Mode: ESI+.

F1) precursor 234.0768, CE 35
strong (>30%): 128.954 144.993 [C3H6NaO3S+ loss of C4H11NO] 234.077 [C7H17NNaO4S+ precursor]
medium (5-30%): 112.074 [C4H11NNaO+]
weak (<5%): 50.955 54.910 60.957 70.088 72.088 180.152 205.762
Ion formula probably C7H17NNaO4S+. Class: Organic sulfonic acids and derivatives. tR 1240 s.
Structure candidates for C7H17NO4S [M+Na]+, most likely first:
C[N+](C)(CCO)CCCS(=O)(=O)[O-] 0.49
other 0.51

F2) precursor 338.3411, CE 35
strong (>30%): 55.055 [C4H7+] 57.071 [C4H9+] 69.071 [C5H9+] 81.070 [C6H9+] 83.086 [C6H11+] 95.086 [C7H11+] 97.102 [C7H13+] 100.076 [C5H10NO+] 111.117 [C8H15+] 121.101 [C9H13+] 303.304 304.874 321.316 [C22H41O+ loss of NH3] 338.341 [C22H44NO+ precursor]
Ion C22H44NO+, likely [M+H]+ of C22H43NO; structure open. Class: Fatty Acyls. tR 1242 s.

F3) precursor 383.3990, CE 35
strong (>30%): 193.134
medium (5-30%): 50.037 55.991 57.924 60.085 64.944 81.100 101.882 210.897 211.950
Tentative formulas, best first: C24H51N2O+, score 0.15. tR 1243 s.

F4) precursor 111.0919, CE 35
strong (>30%): 111.092 [C6H11N2+ precursor]
medium (5-30%): 70.066 [C4H8N+ loss of C2H3N]
weak (<5%): 54.925 63.085 74.024 83.098 87.018 88.080 95.061 [C5H7N2+ loss of CH4]
The ion is C6H11N2+. This scan alone may not settle the call. tR 1244 s.

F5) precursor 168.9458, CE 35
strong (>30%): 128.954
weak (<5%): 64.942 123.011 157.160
Reads as inorganic or metal-containing ion. tR 1244 s.

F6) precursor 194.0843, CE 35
strong (>30%): 72.081 [C4H10N+] 123.011 [C3H7O3S+ loss of C4H9N] 194.084 [C7H16NO3S+ precursor]
medium (5-30%): 135.044
weak (<5%): 71.074 147.080 163.039
Tentatively 3-[2-hydroxypropyl(methyl)amino]propane-1-sulfonic acid, CC(O)CN(C)CCCS(=O)(=O)O or a related isomer (C7H17NO4S, [M+H-H2O]+). tR 1245 s.
Structure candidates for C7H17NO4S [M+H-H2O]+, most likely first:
3-[2-hydroxypropyl(methyl)amino]propane-1-sulfonic acid, CC(O)CN(C)CCCS(=O)(=O)O 0.27
C[N+](C)(CCO)CCCS(=O)(=O)[O-] 0.03
other 0.70

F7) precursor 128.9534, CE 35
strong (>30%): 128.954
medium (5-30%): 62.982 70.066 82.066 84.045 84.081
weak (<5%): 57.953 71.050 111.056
No confident match or formula. tR 1245 s.

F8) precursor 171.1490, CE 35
strong (>30%): 89.071 [C3H9N2O+ loss of C6H10] 125.107 [C7H13N2+ loss of C2H6O] 171.149 [C9H19N2O+ precursor]
medium (5-30%): 72.045 [C3H6NO+ loss of C6H13N] 154.086
weak (<5%): 83.086 [C6H11+ loss of C3H8N2O] 126.091 [C7H12NO+ loss of C2H7N] 126.111
Ion C9H19N2O+, likely [M+H]+ of C9H18N2O; structure open. The spectrum may be mixed. tR 1248 s.

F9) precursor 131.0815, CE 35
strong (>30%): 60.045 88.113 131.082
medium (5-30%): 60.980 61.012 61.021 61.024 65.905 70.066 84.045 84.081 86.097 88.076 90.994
The ion is C5H11N2O2+. This scan alone may not settle the call. tR 1249 s.

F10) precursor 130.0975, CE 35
strong (>30%): 70.066 [C4H8N+ loss of CH4N2O] 84.045 [C4H6NO+ loss of CH6N2] 84.081 88.113
medium (5-30%): 51.076 60.045 [C2H6NO+ loss of C3H6N2] 65.061 65.084 71.050 [C4H7O+ loss of CH5N3] 88.076 [C4H10NO+ loss of CH2N2] 112.087 [C5H10N3+ loss of H2O] 130.098 [C5H12N3O+ precursor]
Ion C5H12N3O+, likely [M+H]+ of C5H11N3O; structure open. The spectrum may be mixed. tR 1249 s.
Structure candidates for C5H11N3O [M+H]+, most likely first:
4-guanidinobutanal, N=C(N)NCCCC=O 0.19
2-hydroxypyrrolidine-1-carboximidamide, N=C(N)N1CCCC1O 0.05
other 0.76

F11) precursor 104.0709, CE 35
strong (>30%): 75.100 86.061 [C4H8NO+ loss of H2O] 87.045 [C4H7O2+ loss of NH3] 104.071 [C4H10NO2+ precursor]
medium (5-30%): 57.034 [C3H5O+ loss of CH5NO] 58.066 [C3H8N+ loss of CH2O2]
[M+H]+ of C4H9NO2; best candidate, uncertain: 3-aminoisobutanoic acid, CC(CN)C(=O)O. Class: Carboxylic acids and derivatives. tR 1252 s.
Structure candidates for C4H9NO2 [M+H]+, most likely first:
3-aminoisobutanoic acid, CC(CN)C(=O)O 0.68
other 0.32

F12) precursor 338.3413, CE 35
strong (>30%): 57.071 [C4H9+] 69.071 [C5H9+] 71.086 [C5H11+] 81.071 [C6H9+] 83.086 [C6H11+] 95.086 [C7H11+] 97.102 [C7H13+] 109.101 [C8H13+] 121.102 [C9H13+] 135.117 [C10H15+] 303.305 [C22H39+ loss of H2O + NH3] 304.877 321.315 [C22H41O+ loss of NH3] 338.342 [C22H44NO+ precursor]
Ion C22H44NO+, likely [M+H]+ of C22H43NO; structure open. Class: Fatty Acyls. tR 1253 s.

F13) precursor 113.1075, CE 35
strong (>30%): 70.066 [C4H8N+ loss of C2H5N] 96.081 [C6H10N+ loss of NH3] 113.108 [C6H13N2+ precursor]
medium (5-30%): 56.029 58.066 [C3H8N+ loss of C3H5N] 65.023 79.055 95.061
Ion C6H13N2+, likely [M+H]+ of C6H12N2; structure open. tR 1254 s.

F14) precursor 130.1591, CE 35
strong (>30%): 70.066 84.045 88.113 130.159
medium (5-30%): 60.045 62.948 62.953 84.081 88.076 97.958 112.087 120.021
The ion is C8H20N+. The spectrum may be mixed. tR 1254 s.

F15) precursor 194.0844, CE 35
strong (>30%): 72.081 [C4H10N+] 194.085 [C7H16NO3S+ precursor]
medium (5-30%): 123.011 [C3H7O3S+ loss of C4H9N] 135.044
weak (<5%): 58.066 71.074 147.081 149.060 163.039
Tentatively 3-[2-hydroxypropyl(methyl)amino]propane-1-sulfonic acid, CC(O)CN(C)CCCS(=O)(=O)O or a related isomer (C7H17NO4S, [M+H-H2O]+). tR 1255 s.
Structure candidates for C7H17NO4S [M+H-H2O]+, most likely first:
3-[2-hydroxypropyl(methyl)amino]propane-1-sulfonic acid, CC(O)CN(C)CCCS(=O)(=O)O 0.27
C[N+](C)(CCO)CCCS(=O)(=O)[O-] 0.03
other 0.70

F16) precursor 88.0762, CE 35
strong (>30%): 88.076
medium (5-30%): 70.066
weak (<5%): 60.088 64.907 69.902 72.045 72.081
Neutral losses: H2O to 70.066. Fragments with one fitting formula: 72.081 C4H10N+, 72.045 C3H6NO+, 70.066 C4H8N+. tR 1256 s.

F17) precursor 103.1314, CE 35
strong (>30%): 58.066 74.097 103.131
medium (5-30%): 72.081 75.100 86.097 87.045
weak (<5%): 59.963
Not annotated. tR 1256 s.

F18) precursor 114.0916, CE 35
strong (>30%): 114.092 [C6H12NO+ precursor]
medium (5-30%): 70.066 [C4H8N+ loss of C2H4O] 79.055 [C6H7+ loss of H2O + NH3] 96.081 [C6H10N+ loss of H2O]
weak (<5%): 51.994 59.968 63.027 69.071 [C5H9+ loss of CH3NO] 70.950 72.081 [C4H10N+ loss of C2H2O] 81.968 90.873 97.085
Ion C6H12NO+, likely [M+H]+ of C6H11NO; structure open. tR 1256 s.
Structure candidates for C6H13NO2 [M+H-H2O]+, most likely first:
Aminocaproic acid, NCCCCCC(=O)O 0.08
Leucine, CC(C)CC(N)C(=O)O 0.03
other 0.89

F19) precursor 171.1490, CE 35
strong (>30%): 125.107 [C7H13N2+ loss of C2H6O] 171.149 [C9H19N2O+ precursor]
medium (5-30%): 72.045 [C3H6NO+ loss of C6H13N] 89.071 [C3H9N2O+ loss of C6H10]
weak (<5%): 83.086 [C6H11+ loss of C3H8N2O] 126.111 154.087
Ion C9H19N2O+, likely [M+H]+ of C9H18N2O; structure open. The spectrum may be mixed. tR 1258 s.

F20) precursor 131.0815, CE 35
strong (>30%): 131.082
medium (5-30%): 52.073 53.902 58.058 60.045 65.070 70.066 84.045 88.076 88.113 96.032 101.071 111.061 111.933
The ion is C5H11N2O2+. This scan alone may not settle the call. tR 1259 s.

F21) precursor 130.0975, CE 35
strong (>30%): 70.066 [C4H8N+ loss of CH4N2O] 84.045 [C4H6NO+ loss of CH6N2] 84.081 88.113
medium (5-30%): 71.033 112.087 [C5H10N3+ loss of H2O]
Ion C5H12N3O+, likely [M+H]+ of C5H11N3O; structure open. The spectrum may be mixed. tR 1259 s.
Structure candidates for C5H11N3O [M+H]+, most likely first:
4-guanidinobutanal, N=C(N)NCCCC=O 0.19
2-hydroxypyrrolidine-1-carboximidamide, N=C(N)N1CCCC1O 0.05
other 0.76

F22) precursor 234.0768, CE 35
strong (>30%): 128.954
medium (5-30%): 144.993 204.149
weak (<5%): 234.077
The ion is C7H17NNaO4S+. Another ion of the same compound would help confirm this. Much of the strong signal is not assigned to this ion. tR 1261 s.

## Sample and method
Source: Bacteroides thetaiotaomicron
MS platform: Thermo Q-Exactive HF
Run details: material: microbial cells; method: HILIC-HRMS; time: 24 h; treatment: 13C-labelled inulin tracer; strain: ATCC 29148
Title: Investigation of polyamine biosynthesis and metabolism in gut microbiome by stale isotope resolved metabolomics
